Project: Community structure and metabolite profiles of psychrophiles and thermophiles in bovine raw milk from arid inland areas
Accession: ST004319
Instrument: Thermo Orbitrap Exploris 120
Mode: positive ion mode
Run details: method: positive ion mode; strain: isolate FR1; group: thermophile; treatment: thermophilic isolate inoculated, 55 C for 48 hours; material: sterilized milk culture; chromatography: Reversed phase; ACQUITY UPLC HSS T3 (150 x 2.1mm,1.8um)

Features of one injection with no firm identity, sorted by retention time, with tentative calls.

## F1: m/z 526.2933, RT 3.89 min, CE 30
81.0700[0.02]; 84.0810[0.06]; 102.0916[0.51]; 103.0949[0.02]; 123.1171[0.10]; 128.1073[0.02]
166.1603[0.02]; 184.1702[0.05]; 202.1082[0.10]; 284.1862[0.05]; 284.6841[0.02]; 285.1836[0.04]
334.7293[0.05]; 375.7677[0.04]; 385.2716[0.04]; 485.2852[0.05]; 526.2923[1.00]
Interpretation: Fragments with one fitting formula: 123.1171 C9H15+, 102.0916 C5H12NO+, 84.0810 C5H10N+. No formula scored well. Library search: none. The spectrum may be mixed.

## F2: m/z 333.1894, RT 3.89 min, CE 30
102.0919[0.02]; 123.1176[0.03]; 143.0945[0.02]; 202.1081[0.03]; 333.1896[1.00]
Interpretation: Best ion formula, uncertain: C14H30NaO7+. Another ion of the same compound would help confirm this.

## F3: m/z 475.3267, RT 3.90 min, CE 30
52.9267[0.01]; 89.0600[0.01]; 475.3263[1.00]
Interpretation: The ion is C24H44N4NaO4+. Another ion of the same compound would help confirm this.

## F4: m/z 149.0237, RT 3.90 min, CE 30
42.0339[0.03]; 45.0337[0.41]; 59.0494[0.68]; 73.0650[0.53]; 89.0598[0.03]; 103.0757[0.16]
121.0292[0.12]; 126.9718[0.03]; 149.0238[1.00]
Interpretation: Best ion formula, uncertain: C8H5O3+. May be an in-source fragment. The spectrum may be mixed.

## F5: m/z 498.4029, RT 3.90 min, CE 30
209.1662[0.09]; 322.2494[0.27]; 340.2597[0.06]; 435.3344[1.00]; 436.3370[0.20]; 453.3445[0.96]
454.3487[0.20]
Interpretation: Neutral losses: C2H7N to 453.3445. No formula scored well. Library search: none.

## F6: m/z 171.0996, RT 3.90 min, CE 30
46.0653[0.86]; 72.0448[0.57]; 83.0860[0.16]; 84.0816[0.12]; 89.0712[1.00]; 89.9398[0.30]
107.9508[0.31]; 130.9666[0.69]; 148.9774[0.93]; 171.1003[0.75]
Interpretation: Fragments with one fitting formula: 46.0653 C2H8N+. No formula scored well. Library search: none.

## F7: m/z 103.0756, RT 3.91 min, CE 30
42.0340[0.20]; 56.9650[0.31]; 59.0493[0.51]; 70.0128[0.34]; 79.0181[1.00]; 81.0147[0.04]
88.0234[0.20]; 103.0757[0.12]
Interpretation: Best ion formula, uncertain: C5H11O2+. May be an in-source fragment. Some main peaks are unassigned, so the spectrum may be mixed.

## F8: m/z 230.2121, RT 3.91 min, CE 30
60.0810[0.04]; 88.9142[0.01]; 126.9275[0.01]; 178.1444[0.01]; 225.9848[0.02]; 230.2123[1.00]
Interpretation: C13H28NO2+; most likely C13H27NO2 as [M+H]+. No structure assigned.

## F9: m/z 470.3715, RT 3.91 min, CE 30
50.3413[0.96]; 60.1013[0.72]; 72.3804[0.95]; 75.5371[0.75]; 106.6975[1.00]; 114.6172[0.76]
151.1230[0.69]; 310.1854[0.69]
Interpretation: The ion is C24H48N5O4+. Another ion of the same compound would help confirm this. Some main peaks are unassigned, so the spectrum may be mixed.

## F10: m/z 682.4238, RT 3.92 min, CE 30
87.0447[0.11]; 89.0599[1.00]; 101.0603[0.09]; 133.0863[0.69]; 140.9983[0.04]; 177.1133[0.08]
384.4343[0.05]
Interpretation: C29H64NO16+; most likely C29H60O16 as [M+NH4]+. No structure assigned.
Annotated peaks: 177.1133 = C8H17O4+ | 133.0863 = C6H13O3+ | 101.0603 = C5H9O2+ | 89.0599 = C4H9O2+ | 87.0447 = C4H7O2+
Candidates for C29H60O16 [M+NH4]+, with the chance of each: OCCOCCOCCOCCOCCOCCOCCOCC(O)COCCOCCOCCOCCOCCOCCO (in silico) 9% | COC(O)COCCOCCOCCOCCOCCOCCOCCOCCOCCOCCOCCOCCOCCO 5% | OCCOCCOCCOCCOCCOCCOCC(O)CC(O)COCCOCCOCCOCCOCCOCCO (in silico) 3% | not listed 83%

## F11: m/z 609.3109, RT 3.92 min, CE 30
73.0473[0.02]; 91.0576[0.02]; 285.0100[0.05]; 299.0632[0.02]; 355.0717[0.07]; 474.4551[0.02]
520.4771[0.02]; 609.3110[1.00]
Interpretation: The ion is C26H50NaO14+. Another ion of the same compound would help confirm this.

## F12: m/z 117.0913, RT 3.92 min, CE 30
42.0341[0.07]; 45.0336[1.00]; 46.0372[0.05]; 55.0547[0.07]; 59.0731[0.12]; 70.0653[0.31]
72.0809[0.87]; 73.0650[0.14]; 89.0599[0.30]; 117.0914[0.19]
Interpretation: Neutral losses: C2H4 to 89.0599. Fragments with one fitting formula: 89.0599 C4H9O2+, 73.0650 C4H9O+, 72.0809 C4H10N+, 70.0653 C4H8N+, 55.0547 C4H7+, 45.0336 C2H5O+, 42.0341 C2H4N+. No formula scored well. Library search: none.

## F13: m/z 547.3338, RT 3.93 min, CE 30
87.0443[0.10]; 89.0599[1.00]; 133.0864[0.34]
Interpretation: [M+H]+ of C24H50O13, probably dodecaethylene glycol, OCCOCCOCCOCCOCCOCCOCCOCCOCCOCCOCCOCCO. Likely class: Organooxygen compounds.
Annotated peaks: 133.0864 = C6H13O3+ | 89.0599 = C4H9O2+ | 87.0443 = C4H7O2+
Candidates for C24H50O13 [M+H]+, with the chance of each: dodecaethylene glycol, OCCOCCOCCOCCOCCOCCOCCOCCOCCOCCOCCOCCO 84% | not listed 16%

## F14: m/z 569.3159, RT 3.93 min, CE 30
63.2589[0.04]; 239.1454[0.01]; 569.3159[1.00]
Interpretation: The ion is C24H50NaO13+. Another ion of the same compound would help confirm this.

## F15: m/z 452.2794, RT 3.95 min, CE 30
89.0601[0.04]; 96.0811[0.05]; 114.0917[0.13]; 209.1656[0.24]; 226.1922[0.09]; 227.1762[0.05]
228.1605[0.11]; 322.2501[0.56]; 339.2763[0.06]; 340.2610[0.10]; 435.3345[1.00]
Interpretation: Reads as multiply charged ion. Another ion of the same compound would help confirm this.

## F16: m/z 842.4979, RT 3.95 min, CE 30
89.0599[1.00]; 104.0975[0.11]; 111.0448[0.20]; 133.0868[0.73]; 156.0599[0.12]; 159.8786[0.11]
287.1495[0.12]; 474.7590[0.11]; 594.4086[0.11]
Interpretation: Fragments with one fitting formula: 133.0868 C6H13O3+, 111.0448 C6H7O2+, 89.0599 C4H9O2+. No formula scored well. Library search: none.

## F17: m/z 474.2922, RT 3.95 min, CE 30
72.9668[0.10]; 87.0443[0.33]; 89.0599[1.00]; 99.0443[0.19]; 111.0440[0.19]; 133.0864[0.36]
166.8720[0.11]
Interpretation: Reads as multiply charged ion. Another ion of the same compound would help confirm this.

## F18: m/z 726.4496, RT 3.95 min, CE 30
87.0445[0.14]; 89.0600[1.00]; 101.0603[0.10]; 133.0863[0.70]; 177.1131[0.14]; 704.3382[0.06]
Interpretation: C31H68NO17+; most likely C31H64O17 as [M+NH4]+. No structure assigned.
Annotated peaks: 177.1131 = C8H17O4+ | 133.0863 = C6H13O3+ | 101.0603 = C5H9O2+ | 89.0600 = C4H9O2+ | 87.0445 = C4H7O2+
Candidates for C31H64O17 [M+NH4]+, with the chance of each: OCCOCCOCCOCCOCCOCCOCCOCC(O)COCCOCCOCCOCCOCCOCCOCCO (in silico) 7% | OCCOCCOCCOCCOCCOCCOCCOCCOCC(O)COCCOCCOCCOCCOCCOCCO (in silico) 3% | not listed 90%

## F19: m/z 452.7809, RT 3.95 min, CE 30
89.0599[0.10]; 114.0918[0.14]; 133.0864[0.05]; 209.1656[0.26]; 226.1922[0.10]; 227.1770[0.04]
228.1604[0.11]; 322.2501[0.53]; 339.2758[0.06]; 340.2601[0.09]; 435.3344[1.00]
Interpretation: Fragments with one fitting formula: 133.0864 C6H13O3+, 114.0918 C6H12NO+, 89.0599 C4H9O2+. No formula scored well. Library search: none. The spectrum may be mixed.
